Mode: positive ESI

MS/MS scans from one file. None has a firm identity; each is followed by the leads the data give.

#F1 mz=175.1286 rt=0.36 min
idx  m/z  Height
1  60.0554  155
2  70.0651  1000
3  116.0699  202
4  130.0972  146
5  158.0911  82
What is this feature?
By mass alone: 130.0972 C5H12N3O+.

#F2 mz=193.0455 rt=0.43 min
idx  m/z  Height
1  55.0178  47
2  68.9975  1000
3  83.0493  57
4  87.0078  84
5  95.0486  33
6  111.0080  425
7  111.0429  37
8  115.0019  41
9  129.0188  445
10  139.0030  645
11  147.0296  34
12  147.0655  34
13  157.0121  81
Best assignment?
By mass alone: 111.0080 C5H3O3+, 87.0078 C3H3O3+, 83.0493 C5H7O+.

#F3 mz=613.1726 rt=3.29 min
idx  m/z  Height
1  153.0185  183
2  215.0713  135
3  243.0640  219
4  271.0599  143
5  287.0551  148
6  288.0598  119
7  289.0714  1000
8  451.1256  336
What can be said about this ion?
Tentative formulas, best first: C26H33N2O13S+ (100% of fragment height).

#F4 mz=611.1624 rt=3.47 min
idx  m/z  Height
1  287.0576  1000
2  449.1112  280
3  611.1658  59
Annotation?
Ion formula C27H31O16+; adduct and structure open.

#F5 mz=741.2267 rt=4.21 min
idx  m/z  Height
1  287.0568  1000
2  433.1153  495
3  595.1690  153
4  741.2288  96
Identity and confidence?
Tentatively CC1OC(Oc2c(-c3ccc(O)cc3)oc3cc(OC4OC(CO)C(O)C(O)C4OC4OC(C)C(O)C(O)C4O)cc(O)c3c2=O)C(O)C(O)C1O or a related isomer (C33H40O19, [M+H]+). Confidence 0.53.
Assigned peaks: m/z 287.0568 C15H11O6+ | m/z 433.1153 C21H21O10+ | m/z 595.1690 C27H31O15+ | m/z 741.2288 precursor
Structure candidates for C33H40O19 [M+H]+, most likely first: Kaempferol-3-Glucoside-2''-Rhamnoside-7-Rhamnoside, CC1OC(Oc2cc(O)c3c(=O)c(OC4OC(CO)C(O)C(O)C4OC4OC(C)C(O)C(O)C4O)c(-c4ccc(O)cc4)oc3c2)C(O)C(O)C1O 16% | CC1OC(Oc2cc(O)c3c(=O)c(OC4OC(C)C(O)C(O)C4OC4OC(CO)C(O)C(O)C4O)c(-c4ccc(O)cc4)oc3c2)C(O)C(O)C1O 10% | CC1OC(Oc2c(-c3ccc(O)cc3)oc3cc(OC4OC(CO)C(O)C(O)C4OC4OC(C)C(O)C(O)C4O)cc(O)c3c2=O)C(O)C(O)C1O 9% | CC1OC(Oc2cc(O)c3c(=O)c(OC4OC(C)C(OC5OC(CO)C(O)C(O)C5O)C(O)C4O)c(-c4ccc(O)cc4)oc3c2)C(O)C(O)C1O 8% | not listed 57%

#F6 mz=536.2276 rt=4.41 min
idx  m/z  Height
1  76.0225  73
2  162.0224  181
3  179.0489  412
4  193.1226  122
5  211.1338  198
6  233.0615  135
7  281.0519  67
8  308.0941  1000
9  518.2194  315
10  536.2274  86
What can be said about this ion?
Tentative formulas, best first: C25H39NNaO8S+ (100% of fragment height).

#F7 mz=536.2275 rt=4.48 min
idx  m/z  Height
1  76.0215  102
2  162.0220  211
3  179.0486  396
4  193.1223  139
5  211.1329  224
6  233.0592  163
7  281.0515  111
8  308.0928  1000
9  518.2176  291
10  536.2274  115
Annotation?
Losses from the precursor: H2O to 518.2176. Tentative formulas, best first: C22H38N3O10S+ (100% of fragment height).

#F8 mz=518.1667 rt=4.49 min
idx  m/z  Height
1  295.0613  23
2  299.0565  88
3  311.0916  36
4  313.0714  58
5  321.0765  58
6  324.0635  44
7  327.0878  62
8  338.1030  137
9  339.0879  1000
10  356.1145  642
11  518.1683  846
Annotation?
Likely formula C25H27NO11 ([M+H]+, ion C25H28NO11+). Confidence 0.80.
Assigned peaks: m/z 299.0565 C16H11O6+ | m/z 313.0714 C17H13O6+ | m/z 321.0765 C19H13O5+ | m/z 327.0878 C18H15O6+ | m/z 338.1030 C19H16NO5+ | m/z 339.0879 C19H15O6+ | m/z 356.1145 C19H18NO6+ | m/z 518.1683 precursor

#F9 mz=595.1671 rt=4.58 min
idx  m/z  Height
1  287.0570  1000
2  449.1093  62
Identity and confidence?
Tentatively Cyanidin-3-O-rutinoside, CC1OC(OCC2OC(Oc3cc4c(O)cc(O)cc4[o+]c3-c3ccc(O)c(O)c3)C(O)C(O)C2O)C(O)C(O)C1O or a related isomer (C27H31O15, [M]+). Likely class: Flavonoids. Confidence 0.52.
Assigned peaks: m/z 287.0570 C15H11O6+ | m/z 449.1093 C21H21O11+
Structure candidates, most likely first: Cyanidin-3-O-rutinoside, CC1OC(OCC2OC(Oc3cc4c(O)cc(O)cc4[o+]c3-c3ccc(O)c(O)c3)C(O)C(O)C2O)C(O)C(O)C1O as [M]+ 41% | kaempferol-3-O-rutinoside, CC1OC(OCC2OC(Oc3c(-c4ccc(O)cc4)oc4cc(O)cc(O)c4c3=O)C(O)C(O)C2O)C(O)C(O)C1O as [M+H]+ 13% | CC1OC(OC2C(O)C(CO)OC(Oc3cc4c(O)cc(O)cc4[o+]c3-c3ccc(O)c(O)c3)C2O)C(O)C(O)C1O as [M]+ 5% | Veronicastroside, CC1OC(OC2C(Oc3cc(O)c4c(=O)cc(-c5ccc(O)c(O)c5)oc4c3)OC(CO)C(O)C2O)C(O)C(O)C1O as [M+H]+ 5% | CC1OC(Oc2cc3c(O)cc(O)cc3[o+]c2-c2ccc(O)c(O)c2)C(O)C(OC2OC(CO)C(O)C(O)C2O)C1O as [M]+ 4% | not listed 32%

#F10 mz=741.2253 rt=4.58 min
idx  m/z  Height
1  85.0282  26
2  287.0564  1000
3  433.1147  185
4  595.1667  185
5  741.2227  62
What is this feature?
Likely formula C33H40O19 ([M+H]+, ion C33H41O19+). Confidence 0.97.
Assigned peaks: m/z 287.0564 C15H11O6+ | m/z 433.1147 C21H21O10+ | m/z 595.1667 C27H31O15+ | m/z 741.2227 precursor
Structure candidates for C33H40O19 [M+H]+, most likely first: CC1OC(Oc2c(-c3ccc(O)cc3)oc3cc(OC4OC(CO)C(O)C(O)C4OC4OC(C)C(O)C(O)C4O)cc(O)c3c2=O)C(O)C(O)C1O 12% | not listed 88%

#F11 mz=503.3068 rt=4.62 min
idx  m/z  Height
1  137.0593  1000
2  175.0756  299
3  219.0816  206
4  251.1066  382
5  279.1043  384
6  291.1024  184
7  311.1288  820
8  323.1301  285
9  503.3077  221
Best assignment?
Tentatively undecaethylene glycol, OCCOCCOCCOCCOCCOCCOCCOCCOCCOCCOCCO (C22H46O12, [M+H]+). This ion alone may not settle the call. Confidence 0.55.
Assigned peaks: m/z 137.0593 C8H9O2+ | m/z 175.0756 C11H11O2+ | m/z 219.0816 C16H11O+ | m/z 251.1066 C17H15O2+ | m/z 503.3077 precursor

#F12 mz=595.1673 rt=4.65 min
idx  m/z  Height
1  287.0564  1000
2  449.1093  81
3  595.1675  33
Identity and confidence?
Tentatively Cyanidin-3-O-rutinoside, CC1OC(OCC2OC(Oc3cc4c(O)cc(O)cc4[o+]c3-c3ccc(O)c(O)c3)C(O)C(O)C2O)C(O)C(O)C1O or a related isomer (C27H31O15, [M]+). Likely class: Flavonoids. Confidence 0.52.
Assigned peaks: m/z 287.0564 C15H11O6+ | m/z 449.1093 C21H21O11+ | m/z 595.1675 precursor
Structure candidates, most likely first: Cyanidin-3-O-rutinoside, CC1OC(OCC2OC(Oc3cc4c(O)cc(O)cc4[o+]c3-c3ccc(O)c(O)c3)C(O)C(O)C2O)C(O)C(O)C1O as [M]+ 41% | kaempferol-3-O-rutinoside, CC1OC(OCC2OC(Oc3c(-c4ccc(O)cc4)oc4cc(O)cc(O)c4c3=O)C(O)C(O)C2O)C(O)C(O)C1O as [M+H]+ 11% | CC1OC(OC2C(CO)OC(Oc3cc4c(O)cc(O)cc4[o+]c3-c3ccc(O)c(O)c3)C(O)C2O)C(O)C(O)C1O as [M]+ 8% | CC1OC(OC2C(O)C(CO)OC(Oc3cc4c(O)cc(O)cc4[o+]c3-c3ccc(O)c(O)c3)C2O)C(O)C(O)C1O as [M]+ 5% | CC1OC(Oc2cc3c(O)cc(O)cc3[o+]c2-c2ccc(O)c(O)c2)C(O)C(OC2OC(CO)C(O)C(O)C2O)C1O as [M]+ 5% | not listed 30%

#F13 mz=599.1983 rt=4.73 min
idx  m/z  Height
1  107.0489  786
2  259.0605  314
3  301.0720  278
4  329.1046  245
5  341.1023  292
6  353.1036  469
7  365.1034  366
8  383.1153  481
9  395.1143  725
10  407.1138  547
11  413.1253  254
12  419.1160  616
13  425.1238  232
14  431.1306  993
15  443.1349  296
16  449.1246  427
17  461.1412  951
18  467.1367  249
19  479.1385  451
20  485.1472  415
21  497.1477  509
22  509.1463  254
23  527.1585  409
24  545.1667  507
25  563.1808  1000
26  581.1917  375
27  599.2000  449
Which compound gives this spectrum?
Ion formula C27H35O15+; adduct and structure open.

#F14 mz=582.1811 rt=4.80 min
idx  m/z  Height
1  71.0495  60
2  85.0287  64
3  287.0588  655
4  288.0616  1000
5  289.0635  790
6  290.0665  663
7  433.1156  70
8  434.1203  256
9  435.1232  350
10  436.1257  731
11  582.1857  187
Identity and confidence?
By mass alone: 85.0287 C4H5O2+, 71.0495 C4H7O+.

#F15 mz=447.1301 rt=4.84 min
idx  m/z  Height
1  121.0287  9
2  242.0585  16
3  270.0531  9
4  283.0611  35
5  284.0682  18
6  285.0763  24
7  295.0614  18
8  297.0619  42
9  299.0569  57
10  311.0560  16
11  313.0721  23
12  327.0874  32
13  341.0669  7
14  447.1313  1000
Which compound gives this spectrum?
Likely formula C22H22O10 ([M+H]+, ion C22H23O10+). Confidence 0.79.
Assigned peaks: m/z 121.0287 C7H5O2+ | m/z 242.0585 C14H10O4+• | m/z 270.0531 C15H10O5+• | m/z 283.0611 C16H11O5+ | m/z 284.0682 C16H12O5+• | m/z 285.0763 C16H13O5+ | m/z 295.0614 C17H11O5+ | m/z 297.0619 C13H13O8+ | m/z 299.0569 C16H11O6+ | m/z 311.0560 C17H11O6+ | m/z 313.0721 C17H13O6+ | m/z 327.0874 C18H15O6+ | m/z 341.0669 C18H13O7+ | m/z 447.1313 precursor
Structure candidates for C22H22O10 [M+H]+, most likely first: O=c1cc(-c2ccc(O)cc2)oc2cc(O)c(CC3OC(CO)C(O)C(O)C3O)c(O)c12 39% | O=c1cc(-c2ccc(O)cc2)oc2c(CC3OC(CO)C(O)C(O)C3O)c(O)cc(O)c12 5% | not listed 56%

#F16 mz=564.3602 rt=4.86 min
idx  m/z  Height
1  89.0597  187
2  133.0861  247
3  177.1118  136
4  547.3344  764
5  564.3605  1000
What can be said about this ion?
Tentatively dodecaethylene glycol, OCCOCCOCCOCCOCCOCCOCCOCCOCCOCCOCCOCCO (C24H50O13, [M+NH4]+). Likely class: Organooxygen compounds. Confidence 0.64.
Assigned peaks: m/z 89.0597 C4H9O2+ | m/z 133.0861 C6H13O3+ | m/z 177.1118 C8H17O4+ | m/z 547.3344 C24H51O13+ | m/z 564.3605 precursor
Structure candidates for C24H50O13 [M+NH4]+, most likely first: dodecaethylene glycol, OCCOCCOCCOCCOCCOCCOCCOCCOCCOCCOCCOCCO 64% | not listed 36%

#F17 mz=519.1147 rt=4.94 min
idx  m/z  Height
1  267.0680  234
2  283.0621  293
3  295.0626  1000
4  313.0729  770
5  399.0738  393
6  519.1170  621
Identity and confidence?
Best ion formula, uncertain: C24H23O13+. Confidence 0.74.
Assigned peaks: m/z 283.0621 C16H11O5+ | m/z 313.0729 C17H13O6+ | m/z 399.0738 C20H15O9+ | m/z 519.1170 precursor
Structure candidates for C24H22O13 [M+H]+, most likely first: O=C(O)C(C(=O)OCC1OC(O)C(O)C(O)C1O)c1cc(O)c2c(=O)c(-c3ccc(O)cc3)coc2c1 7% | O=C(O)CC(=O)OCC1OC(c2c(O)cc(O)c3c(=O)c(-c4ccc(O)cc4)coc23)C(O)C(O)C1O 4% | O=C(O)CC(=O)OCC1OC(c2c(O)cc(O)c3c(=O)cc(-c4ccc(O)cc4)oc23)C(O)C(O)C1O 3% | not listed 86%

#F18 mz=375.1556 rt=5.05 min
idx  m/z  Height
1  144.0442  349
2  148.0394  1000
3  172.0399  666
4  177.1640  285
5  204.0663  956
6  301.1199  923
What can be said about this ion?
Best ion formula, uncertain: C19H23N2O6+. Confidence 0.59.
Assigned peaks: m/z 144.0442 C9H6NO+ | m/z 148.0394 C8H6NO2+ | m/z 172.0399 C10H6NO2+ | m/z 204.0663 C11H10NO3+ | m/z 301.1199 C16H17N2O4+

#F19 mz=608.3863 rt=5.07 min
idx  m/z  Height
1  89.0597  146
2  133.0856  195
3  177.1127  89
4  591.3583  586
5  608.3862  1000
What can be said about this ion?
Likely HO-PEG13-OH, OCCOCCOCCOCCOCCOCCOCCOCCOCCOCCOCCOCCOCCO (C26H54O14, [M+NH4]+). Likely class: Organooxygen compounds. Confidence 0.74.
Assigned peaks: m/z 89.0597 C4H9O2+ | m/z 133.0856 C6H13O3+ | m/z 177.1127 C8H17O4+ | m/z 591.3583 C26H55O14+ | m/z 608.3862 precursor
Structure candidates for C26H54O14 [M+NH4]+, most likely first: HO-PEG13-OH, OCCOCCOCCOCCOCCOCCOCCOCCOCCOCCOCCOCCOCCO 74% | not listed 26%
